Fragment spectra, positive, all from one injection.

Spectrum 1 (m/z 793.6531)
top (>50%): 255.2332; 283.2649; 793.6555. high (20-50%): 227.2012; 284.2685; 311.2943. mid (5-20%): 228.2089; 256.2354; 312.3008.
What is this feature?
Tentative composition C44H90NO10+. What was isolated is the M+1 isotope of that ion. (p = 0.69). Observed at 9.2 min.

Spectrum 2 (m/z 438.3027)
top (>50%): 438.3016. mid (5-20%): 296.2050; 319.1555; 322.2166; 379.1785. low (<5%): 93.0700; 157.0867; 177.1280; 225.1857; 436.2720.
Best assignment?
Small ions: 93.0700 C7H9+. Observed at 3.2 min.

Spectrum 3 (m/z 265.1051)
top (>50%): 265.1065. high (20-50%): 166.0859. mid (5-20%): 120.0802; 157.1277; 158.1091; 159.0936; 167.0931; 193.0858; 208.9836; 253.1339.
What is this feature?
Unassigned. Observed at 3.1 min.

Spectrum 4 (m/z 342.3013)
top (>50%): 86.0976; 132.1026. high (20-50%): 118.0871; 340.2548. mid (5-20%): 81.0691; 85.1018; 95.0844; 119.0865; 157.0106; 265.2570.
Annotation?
Tentatively Leu-C14:0, CCCCCCCCCCCCCC(=O)NC(CC(C)C)C(=O)O or a related isomer (C20H39NO3, [M+H]+). Class: Carboxylic acids and derivatives. (p = 0.68). Observed at 5.6 min.
Structure candidates for C20H39NO3 [M+H]+, most likely first: 0.09 Leu-C14:0, CCCCCCCCCCCCCC(=O)NC(CC(C)C)C(=O)O; 0.04 2-(tetradecanoylamino)hexanoic acid, CCCCCCCCCCCCCC(=O)NC(CCCC)C(=O)O; 0.87 other
Assigned peaks: 85.1018: C6H13+; 86.0976: C5H12N+; 118.0871: C5H12NO2+; 119.0865: C9H11+; 132.1026: C6H14NO2+

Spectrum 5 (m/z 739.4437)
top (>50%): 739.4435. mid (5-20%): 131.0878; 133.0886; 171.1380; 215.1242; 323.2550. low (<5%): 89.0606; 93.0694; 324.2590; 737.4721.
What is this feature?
Tentative composition C34H68NaO15+. Another ion of the same compound would help confirm this. Observed at 3.5 min.

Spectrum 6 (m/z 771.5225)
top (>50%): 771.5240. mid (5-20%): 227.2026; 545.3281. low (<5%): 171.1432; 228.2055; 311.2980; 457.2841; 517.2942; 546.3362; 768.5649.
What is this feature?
No confident match or formula. Observed at 7.6 min.

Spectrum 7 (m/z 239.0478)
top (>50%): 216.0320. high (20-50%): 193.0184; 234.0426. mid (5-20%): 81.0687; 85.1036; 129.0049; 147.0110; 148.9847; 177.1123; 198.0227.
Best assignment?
No confident match or formula. Observed at 1.4 min.

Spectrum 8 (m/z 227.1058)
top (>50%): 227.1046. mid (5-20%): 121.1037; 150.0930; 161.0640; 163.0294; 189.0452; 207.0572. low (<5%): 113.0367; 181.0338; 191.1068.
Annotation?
Small ions: 150.0930 C9H12NO+. Observed at 2.3 min.

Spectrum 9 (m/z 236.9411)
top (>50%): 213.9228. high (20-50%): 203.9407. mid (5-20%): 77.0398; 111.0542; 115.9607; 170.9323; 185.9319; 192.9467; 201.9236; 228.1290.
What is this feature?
Likely inorganic or metal-containing ion. This scan alone may not settle the call. (p = 0.69). Observed at 11.3 min.

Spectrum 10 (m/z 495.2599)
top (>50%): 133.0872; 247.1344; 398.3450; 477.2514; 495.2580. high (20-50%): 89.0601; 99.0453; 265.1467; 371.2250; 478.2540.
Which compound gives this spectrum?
Likely formula C26H38O9 ([M+H]+, ion C26H39O9+). This scan alone may not settle the call. (p = 0.73). Observed at 2.8 min.
Assigned peaks: 89.0601: C4H9O2+; 99.0453: C5H7O2+; 133.0872: C6H13O3+; 247.1344: C15H19O3+; 371.2250: C23H31O4+ loss of C3H8O5; 477.2514: C26H37O8+ loss of H2O; 495.2580: precursor

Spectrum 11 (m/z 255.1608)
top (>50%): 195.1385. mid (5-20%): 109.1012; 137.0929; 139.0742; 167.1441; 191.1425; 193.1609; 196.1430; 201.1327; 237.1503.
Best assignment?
Tentative composition C14H23O4+. This scan alone may not settle the call. (p = 0.80). Observed at 3.2 min.
Assigned peaks: 109.1012: C8H13+ loss of C6H10O4; 167.1441: C11H19O+ loss of C3H4O3; 193.1609: C13H21O+ loss of CH2O3; 195.1385: C12H19O2+ loss of C2H4O2; 237.1503: C14H21O3+ loss of H2O

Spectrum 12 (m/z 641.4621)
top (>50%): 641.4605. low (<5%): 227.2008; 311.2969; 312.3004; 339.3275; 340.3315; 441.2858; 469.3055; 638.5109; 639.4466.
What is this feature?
Tentatively CCCCCCCCCCCC(=O)OCCOCCOCCOCCOCCOCCOC(=O)CCCCCCCCC or a related isomer (C34H66O9, [M+Na]+). (p = 0.57). Observed at 7.4 min.
Structure candidates for C34H66O9 [M+Na]+, most likely first: 0.57 CCCCCCCCCCCC(=O)OCCOCCOCCOCCOCCOCCOC(=O)CCCCCCCCC; 0.43 other
Assigned peaks: 227.2008: C14H27O2+; 311.2969: C20H39O2+; 339.3275: C22H43O2+; 441.2858: C22H42NaO7+; 641.4605: precursor

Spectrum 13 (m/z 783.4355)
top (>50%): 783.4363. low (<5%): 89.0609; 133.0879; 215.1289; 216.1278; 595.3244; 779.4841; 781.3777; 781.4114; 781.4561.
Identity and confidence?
Ion formula C35H68NaO17+; adduct and structure open. Another ion of the same compound would help confirm this. Observed at 2.9 min.

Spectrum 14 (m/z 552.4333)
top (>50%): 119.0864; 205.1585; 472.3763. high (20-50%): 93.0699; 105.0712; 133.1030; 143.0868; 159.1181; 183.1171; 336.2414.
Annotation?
Small ions: 159.1181 C12H15+, 143.0868 C11H11+, 119.0864 C9H11+, 105.0712 C8H9+, 93.0699 C7H9+. Observed at 12.0 min.

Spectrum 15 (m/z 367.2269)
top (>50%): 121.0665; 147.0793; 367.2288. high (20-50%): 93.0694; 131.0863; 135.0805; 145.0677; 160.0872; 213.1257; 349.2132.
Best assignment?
Ion formula C24H31O3+; adduct and structure open. Observed at 3.3 min.

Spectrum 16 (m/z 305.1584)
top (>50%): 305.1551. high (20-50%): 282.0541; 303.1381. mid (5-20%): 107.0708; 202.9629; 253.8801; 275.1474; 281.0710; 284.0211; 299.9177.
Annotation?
Small ions: 107.0708 C4H11O3+. Observed at 11.4 min.

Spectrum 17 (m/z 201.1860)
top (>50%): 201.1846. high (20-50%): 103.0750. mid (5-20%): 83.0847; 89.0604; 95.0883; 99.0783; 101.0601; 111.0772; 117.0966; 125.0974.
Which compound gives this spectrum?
Ion formula C12H25O2+; adduct and structure open. This scan alone may not settle the call. Observed at 5.0 min.

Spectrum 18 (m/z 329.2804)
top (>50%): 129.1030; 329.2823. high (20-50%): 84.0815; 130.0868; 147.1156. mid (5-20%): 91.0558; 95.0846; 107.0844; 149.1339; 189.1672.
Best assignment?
Likely Lauroyl Lysine, CCCCCCCCCCCC(=O)NCCCCC(N)C(=O)O or a close isomer (C18H36N2O3, [M+H]+). Class: Carboxylic acids and derivatives. (p = 0.75). Observed at 3.8 min.
Structure candidates for C18H36N2O3 [M+H]+, most likely first: 0.43 Lauroyl Lysine, CCCCCCCCCCCC(=O)NCCCCC(N)C(=O)O; 0.06 Lys-C12:0, CCCCCCCCCCCC(=O)NC(CCCCN)C(=O)O; 0.51 other
Assigned peaks: 84.0815: C5H10N+; 91.0558: C7H7+; 129.1030: C6H13N2O+; 130.0868: C6H12NO2+ loss of C12H25NO; 149.1339: C11H17+ loss of C7H20N2O3; 329.2823: precursor

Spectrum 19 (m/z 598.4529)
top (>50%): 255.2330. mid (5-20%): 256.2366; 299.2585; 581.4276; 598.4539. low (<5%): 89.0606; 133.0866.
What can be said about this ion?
Likely CCCCCCCCCCCCCC(=O)OCCOCCOCCOCCOCCOCCOCCOCCO or a close isomer (C30H60O10, [M+NH4]+). Class: Fatty Acyls. (p = 0.73). Observed at 5.3 min.
Structure candidates for C30H60O10 [M+NH4]+, most likely first: 0.73 CCCCCCCCCCCCCC(=O)OCCOCCOCCOCCOCCOCCOCCOCCO; 0.27 other
Assigned peaks: 89.0606: C4H9O2+; 133.0866: C6H13O3+; 255.2330: C16H31O2+; 299.2585: C18H35O3+; 581.4276: C30H61O10+ loss of NH3; 598.4539: precursor

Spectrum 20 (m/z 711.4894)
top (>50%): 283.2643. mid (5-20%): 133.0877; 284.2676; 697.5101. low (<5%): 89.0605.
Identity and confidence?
Tentatively CCCCCCCCCCCCCCCC(=O)OCCOCCOCCOCCOCCOCCOCCOCCOCCOCC(=O)O or a related isomer (C36H70O13, [M+H]+). (p = 0.62). Observed at 5.9 min.
Structure candidates for C36H70O13 [M+H]+, most likely first: 0.62 CCCCCCCCCCCCCCCC(=O)OCCOCCOCCOCCOCCOCCOCCOCCOCCOCC(=O)O; 0.38 other
Assigned peaks: 89.0605: C4H9O2+; 133.0877: C6H13O3+; 283.2643: C18H35O2+

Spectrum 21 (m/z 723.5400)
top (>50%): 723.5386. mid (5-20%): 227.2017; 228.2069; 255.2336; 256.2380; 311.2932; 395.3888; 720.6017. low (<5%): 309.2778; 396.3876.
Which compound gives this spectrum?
Tentative composition C40H76NaO9+. Another ion of the same compound would help confirm this. (p = 0.83). Observed at 8.4 min.
Assigned peaks: 227.2017: C14H27O2+; 255.2336: C16H31O2+; 309.2778: C18H38NaO2+; 395.3888: C26H51O2+; 723.5386: precursor

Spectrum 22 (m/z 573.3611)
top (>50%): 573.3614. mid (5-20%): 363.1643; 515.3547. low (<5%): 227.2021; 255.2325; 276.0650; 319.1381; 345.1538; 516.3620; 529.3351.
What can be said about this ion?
Likely formula C28H54O10 ([M+Na]+, ion C28H54NaO10+). (p = 0.92). Observed at 5.3 min.
Structure candidates for C28H54O10 [M+Na]+, most likely first: 0.22 CCCCCCCCCCCCCC(=O)OCCOCCOCCOCCOCCOCCOCC(=O)O (in silico); 0.78 other
Assigned peaks: 227.2021: C14H27O2+; 255.2325: C16H31O2+; 319.1381: C12H24NaO8+; 345.1538: C14H26NaO8+; 363.1643: C14H28NaO9+; 529.3351: C26H50NaO9+ loss of C2H4O; 573.3614: precursor

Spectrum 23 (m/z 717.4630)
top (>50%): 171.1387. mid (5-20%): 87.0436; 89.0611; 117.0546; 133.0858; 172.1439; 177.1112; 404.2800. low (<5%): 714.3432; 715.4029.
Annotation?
[M+H]+ of C34H68O15, probably CCCCCCCC(=O)OCCOCCOCCOCCOCCOCCOCCOCCOCCOCCOCCOCCOCCO. Class: Fatty Acyls. (p = 0.71). Observed at 3.5 min.
Structure candidates for C34H68O15 [M+H]+, most likely first: 0.71 CCCCCCCC(=O)OCCOCCOCCOCCOCCOCCOCCOCCOCCOCCOCCOCCOCCO; 0.29 other
Assigned peaks: 87.0436: C4H7O2+; 89.0611: C4H9O2+ from *CCOCCO; 117.0546: C5H9O3+; 133.0858: C6H13O3+ from *CCOCCOCCO; 171.1387: C10H19O2+ from *CCOC(=O)CCCCCCC

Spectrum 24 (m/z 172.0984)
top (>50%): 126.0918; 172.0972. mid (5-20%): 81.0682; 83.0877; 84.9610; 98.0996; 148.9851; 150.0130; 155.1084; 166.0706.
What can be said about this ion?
No confident match or formula. Observed at 1.0 min.

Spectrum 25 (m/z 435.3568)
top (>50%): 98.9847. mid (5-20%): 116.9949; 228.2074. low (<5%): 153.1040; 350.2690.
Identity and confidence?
Tentative composition C24H52O4P+. This scan alone may not settle the call. (p = 0.72). Observed at 9.3 min.
Structure candidates for C24H51O4P [M+H]+, most likely first: 0.38 Tris(2-ethylhexyl)phosphate, CCCCC(CC)COP(=O)(OCC(CC)CCCC)OCC(CC)CCCC; 0.62 other
Assigned peaks: 98.9847: H4O4P+

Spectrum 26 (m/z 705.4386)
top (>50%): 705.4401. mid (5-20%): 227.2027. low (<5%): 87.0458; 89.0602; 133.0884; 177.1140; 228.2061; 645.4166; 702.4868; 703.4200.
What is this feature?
Small ions: 89.0602 C4H9O2+. Commonly read as 89.0602 (polyethylene glycol unit), though other structures fit. Observed at 5.0 min.

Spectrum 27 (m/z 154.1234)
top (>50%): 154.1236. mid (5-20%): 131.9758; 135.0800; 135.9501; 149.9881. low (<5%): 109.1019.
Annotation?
Tentative composition C9H16NO+. Possibly formed in the source. Observed at 1.6 min.

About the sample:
Source: Homo sapiens
Mass spectrometer: maXis
Run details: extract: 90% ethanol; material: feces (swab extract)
Study: AMG 500 09202016
Keywords: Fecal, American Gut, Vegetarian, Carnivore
